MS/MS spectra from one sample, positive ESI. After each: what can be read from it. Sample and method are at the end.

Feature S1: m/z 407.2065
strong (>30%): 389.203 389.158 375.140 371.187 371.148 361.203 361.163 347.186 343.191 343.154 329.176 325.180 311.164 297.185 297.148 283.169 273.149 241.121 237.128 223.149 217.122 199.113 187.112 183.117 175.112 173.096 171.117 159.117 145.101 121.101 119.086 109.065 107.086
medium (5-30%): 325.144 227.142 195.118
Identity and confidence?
Low-mass fragments fit 171.117 C13H15+, 159.117 C12H15+, 121.101 C9H13+, 119.086 C9H11+, 109.065 C7H9O+, 107.086 C8H11+. tR 7.1 min.

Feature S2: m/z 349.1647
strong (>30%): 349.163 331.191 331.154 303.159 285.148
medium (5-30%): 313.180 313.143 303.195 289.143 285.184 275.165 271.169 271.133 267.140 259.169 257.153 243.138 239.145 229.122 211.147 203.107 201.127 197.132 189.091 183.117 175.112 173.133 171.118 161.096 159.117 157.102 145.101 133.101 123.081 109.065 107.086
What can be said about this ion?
Low-mass fragments fit 173.133 C13H17+, 159.117 C12H15+, 133.101 C10H13+, 123.081 C8H11O+, 109.065 C7H9O+, 107.086 C8H11+. tR 7.1 min.

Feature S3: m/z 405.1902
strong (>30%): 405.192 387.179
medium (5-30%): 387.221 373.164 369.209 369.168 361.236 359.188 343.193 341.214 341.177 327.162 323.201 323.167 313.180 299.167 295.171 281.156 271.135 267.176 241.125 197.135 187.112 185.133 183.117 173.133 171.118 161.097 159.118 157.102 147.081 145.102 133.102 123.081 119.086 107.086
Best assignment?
Low-mass fragments fit 173.133 C13H17+, 123.081 C8H11O+, 119.086 C9H11+, 107.086 C8H11+. tR 7.1 min.

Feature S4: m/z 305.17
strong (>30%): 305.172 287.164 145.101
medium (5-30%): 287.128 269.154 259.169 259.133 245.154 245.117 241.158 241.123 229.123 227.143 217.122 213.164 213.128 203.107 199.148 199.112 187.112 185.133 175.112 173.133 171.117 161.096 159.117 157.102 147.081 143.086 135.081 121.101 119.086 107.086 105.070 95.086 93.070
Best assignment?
Reads as calcium adduct ion (CaC13H31NO2S+). Estimated probability 0.53. tR 7.1 min.

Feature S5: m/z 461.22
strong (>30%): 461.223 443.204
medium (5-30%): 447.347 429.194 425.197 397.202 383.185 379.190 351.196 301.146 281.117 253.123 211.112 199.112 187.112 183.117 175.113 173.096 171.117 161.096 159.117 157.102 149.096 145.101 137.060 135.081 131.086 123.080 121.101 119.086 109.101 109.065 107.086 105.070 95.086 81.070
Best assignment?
Low-mass fragments fit 171.117 C13H15+, 159.117 C12H15+, 149.096 C10H13O+, 137.060 C8H9O2+, 131.086 C10H11+, 123.080 C8H11O+, 121.101 C9H13+, 119.086 C9H11+, 109.101 C8H13+, 109.065 C7H9O+, 107.086 C8H11+, 105.070 C8H9+, 95.086 C7H11+, 81.070 C6H9+. tR 7.1 min.

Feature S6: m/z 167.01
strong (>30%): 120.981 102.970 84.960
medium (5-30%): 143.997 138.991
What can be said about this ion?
Reads as calcium adduct ion (CaC3H8N2O2Na+). Estimated probability 0.86. tR 7.2 min.

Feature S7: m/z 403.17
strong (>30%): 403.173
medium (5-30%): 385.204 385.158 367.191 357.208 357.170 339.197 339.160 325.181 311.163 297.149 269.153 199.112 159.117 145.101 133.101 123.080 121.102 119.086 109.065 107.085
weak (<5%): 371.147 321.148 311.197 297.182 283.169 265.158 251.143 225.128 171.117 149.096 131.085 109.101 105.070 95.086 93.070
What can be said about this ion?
Low-mass fragments fit 171.117 C13H15+, 159.117 C12H15+, 149.096 C10H13O+, 133.101 C10H13+, 131.085 C10H11+, 123.080 C8H11O+, 121.102 C9H13+, 119.086 C9H11+, 109.101 C8H13+, 109.065 C7H9O+, 107.085 C8H11+, 105.070 C8H9+, 95.086 C7H11+, 93.070 C7H9+. tR 7.2 min.

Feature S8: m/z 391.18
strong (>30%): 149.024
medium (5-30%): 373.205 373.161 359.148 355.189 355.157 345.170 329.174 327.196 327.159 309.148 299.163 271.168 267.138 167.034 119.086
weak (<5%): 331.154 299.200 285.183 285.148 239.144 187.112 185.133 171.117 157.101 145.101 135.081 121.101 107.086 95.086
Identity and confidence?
Reads as calcium adduct ion (CaC17H34NO4Cl+). Estimated probability 0.56. tR 7.2 min.

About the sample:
Source given for the study: environmental samples
Mass spectrometer: Q Exactive
Preparation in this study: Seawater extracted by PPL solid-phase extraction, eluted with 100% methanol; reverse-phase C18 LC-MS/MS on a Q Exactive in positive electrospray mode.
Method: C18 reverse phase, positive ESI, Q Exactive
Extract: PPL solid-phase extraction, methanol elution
Material: seawater dissolved organic matter
Title: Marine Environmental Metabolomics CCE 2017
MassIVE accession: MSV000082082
